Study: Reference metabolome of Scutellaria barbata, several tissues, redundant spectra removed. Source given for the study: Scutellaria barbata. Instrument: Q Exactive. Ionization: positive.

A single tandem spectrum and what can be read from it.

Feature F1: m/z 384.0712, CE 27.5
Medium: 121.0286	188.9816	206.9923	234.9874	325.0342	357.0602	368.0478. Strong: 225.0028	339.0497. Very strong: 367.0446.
Tentative formulas, best first: C19H14NO8+ (81% of fragment height); C11H18N3O10S+ (87% of fragment height). Top candidate: [M+NH4]+ of C19H10O8. Assuming C19H14NO8+: peaks explained: 367.0446 C19H11O8+, 357.0602 C18H13O8+, 339.0497 C18H11O7+, 325.0342 C17H9O7+, 225.0028 C9H5O7+, 121.0286 C7H5O2+. Neutral losses: NH3 to 367.0446, HCN to 357.0602, CH3NO to 339.0497.
